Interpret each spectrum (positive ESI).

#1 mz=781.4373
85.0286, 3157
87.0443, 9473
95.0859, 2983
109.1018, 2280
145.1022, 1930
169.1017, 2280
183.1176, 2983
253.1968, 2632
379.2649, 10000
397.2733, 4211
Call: By mass alone: 95.0859 C7H11+, 87.0443 C4H7O2+, 85.0286 C4H5O2+.

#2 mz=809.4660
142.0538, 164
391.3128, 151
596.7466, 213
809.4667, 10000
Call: Ion formula C41H70NaO14+; adduct and structure open. This ion alone may not settle the call.

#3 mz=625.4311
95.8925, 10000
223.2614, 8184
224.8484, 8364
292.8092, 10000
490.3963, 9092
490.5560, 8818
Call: Tentative composition C35H61O9+. This ion alone may not settle the call. Some main peaks are unassigned, so the spectrum may be mixed.

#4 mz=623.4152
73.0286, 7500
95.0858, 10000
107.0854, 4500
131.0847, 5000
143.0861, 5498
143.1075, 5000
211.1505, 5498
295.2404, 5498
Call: Tentative composition C35H59O9+.
Peaks: 143.1075 = C8H15O2+; 143.0861 = C11H11+; 131.0847 = C10H11+; 107.0854 = C8H11+; 95.0858 = C7H11+; 73.0286 = C3H5O2+
Possible structures for C35H58O9 [M+H]+ (probability): CC1CC(C(O)C(C)(C)O)OC2C1C1(C)CCC34CC35CCC(OC3OCC(O)C(O)C3O)C(C)(C)C5CCC4C1(C)C2O 0.17; CC(C)(O)C1CCC(C)(C2C(O)CC3(C)C4CCC5C(C)(C)C(OC6OCC(O)C(O)C6O)CCC56CC46CCC23CO)O1 0.09; other 0.74

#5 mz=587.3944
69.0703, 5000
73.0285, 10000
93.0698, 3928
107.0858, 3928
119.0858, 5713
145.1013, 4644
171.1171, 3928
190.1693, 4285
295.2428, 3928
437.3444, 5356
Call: Tentative composition C35H55O7+.
Peaks: 295.2428 = C22H31+; 171.1171 = C13H15+; 145.1013 = C11H13+; 119.0858 = C9H11+; 107.0858 = C8H11+; 93.0698 = C7H9+; 73.0285 = C3H5O2+; 69.0703 = C5H9+

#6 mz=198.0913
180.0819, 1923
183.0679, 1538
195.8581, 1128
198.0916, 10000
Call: Likely formula C13H11NO ([M+H]+, ion C13H12NO+).

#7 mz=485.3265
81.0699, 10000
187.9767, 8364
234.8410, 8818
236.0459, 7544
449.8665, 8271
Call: Tentative composition C30H45O5+. This ion alone may not settle the call. Some main peaks are unassigned, so the spectrum may be mixed.

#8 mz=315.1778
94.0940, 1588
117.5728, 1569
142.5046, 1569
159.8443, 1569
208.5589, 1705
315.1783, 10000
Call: Ion formula C14H28NaO6+; adduct and structure open. This ion alone may not settle the call.

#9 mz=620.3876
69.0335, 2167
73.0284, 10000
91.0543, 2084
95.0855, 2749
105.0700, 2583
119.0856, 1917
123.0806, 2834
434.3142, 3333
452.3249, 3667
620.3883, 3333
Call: By mass alone: 123.0806 C8H11O+, 119.0856 C9H11+, 105.0700 C8H9+, 95.0855 C7H11+, 91.0543 C7H7+, 73.0284 C3H5O2+, 69.0335 C4H5O+. Often a marker: 91.0543 (benzyl or tropylium); isomers are possible.

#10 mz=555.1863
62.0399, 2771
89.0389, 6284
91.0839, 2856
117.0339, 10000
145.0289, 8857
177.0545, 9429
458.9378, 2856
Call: Tentative composition C29H31O11+.
Peaks: 177.0545 = C10H9O3+; 145.0289 = C9H5O2+; 117.0339 = C8H5O+; 89.0389 = C7H5+

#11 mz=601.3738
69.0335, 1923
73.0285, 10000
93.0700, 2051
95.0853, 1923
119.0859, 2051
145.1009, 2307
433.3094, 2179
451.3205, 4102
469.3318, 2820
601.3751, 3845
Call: Likely formula C35H52O8 ([M+H]+, ion C35H53O8+).
Peaks: 601.3751 = C35H53O8+ (precursor); 469.3318 = C30H45O4+; 451.3205 = C30H43O3+; 433.3094 = C30H41O2+; 145.1009 = C11H13+; 119.0859 = C9H11+; 95.0853 = C7H11+; 93.0700 = C7H9+; 73.0285 = C3H5O2+; 69.0335 = C4H5O+
Possible structures for C35H52O8 [M+H]+ (probability): cimiracemoside I, CC1CC2(OCC3(C)OC32)OC2CC3(C)C4=CCC5C(C)(C)C(OC6OCC(O)C(O)C6O)CCC56CC46CCC3(C)C12 0.19; C=C(C)C1OC23OC1CC(C)C2C1(C)CCC24CC25CCC(OC2OCC(O)C(O)C2O)C(C)(C)C5CC=C4C1(C)C3O 0.05; other 0.76

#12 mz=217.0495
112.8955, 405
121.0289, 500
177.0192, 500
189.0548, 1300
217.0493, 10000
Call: Likely formula C12H8O4 ([M+H]+, ion C12H9O4+).
Peaks: 217.0493 = C12H9O4+ (precursor); 189.0548 = C11H9O3+; 177.0192 = C9H5O4+; 121.0289 = C7H5O2+
Possible structures for C12H8O4 [M+H]+ (probability): 4-hydroxy-7-methylfuro[2,3-f]chromen-9-one, Cc1cc(=O)c2c(cc(O)c3ccoc32)o1 0.06; 2-acetyl-8-hydroxynaphthalene-1,4-dione, CC(=O)C1=CC(=O)c2cccc(O)c2C1=O 0.04; other 0.90

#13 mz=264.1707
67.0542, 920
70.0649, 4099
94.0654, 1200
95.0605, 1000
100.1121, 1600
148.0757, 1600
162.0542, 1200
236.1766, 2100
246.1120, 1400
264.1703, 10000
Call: Tentative composition C14H22N3O2+.
Peaks: 264.1703 = C14H22N3O2+ (precursor); 236.1766 = C13H22N3O+; 162.0542 = C9H8NO2+; 148.0757 = C9H10NO+; 100.1121 = C6H14N+; 95.0605 = C5H7N2+; 94.0654 = C6H8N+; 70.0649 = C4H8N+; 67.0542 = C5H7+

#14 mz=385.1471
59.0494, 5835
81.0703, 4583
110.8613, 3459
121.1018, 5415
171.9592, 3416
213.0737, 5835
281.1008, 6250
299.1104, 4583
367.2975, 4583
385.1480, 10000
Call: Tentative composition C16H26NaO9+.
Peaks: 385.1480 = C16H26NaO9+ (precursor); 299.1104 = C12H20NaO7+; 213.0737 = C8H14NaO5+; 121.1018 = C9H13+; 81.0703 = C6H9+; 59.0494 = C3H7O+

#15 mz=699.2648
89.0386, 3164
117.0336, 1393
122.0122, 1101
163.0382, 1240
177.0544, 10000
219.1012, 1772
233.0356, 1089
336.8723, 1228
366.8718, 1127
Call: Tentative composition C36H43O14+. A better scan would help confirm this.
Peaks: 219.1012 = C13H15O3+; 177.0544 = C10H9O3+; 163.0382 = C9H7O3+; 117.0336 = C8H5O+; 89.0386 = C7H5+

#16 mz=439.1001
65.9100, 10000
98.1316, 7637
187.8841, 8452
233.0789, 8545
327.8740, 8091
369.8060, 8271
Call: Ion formula C21H20NaO9+; adduct and structure open. This ion alone may not settle the call. Some main peaks are unassigned, so the spectrum may be mixed.
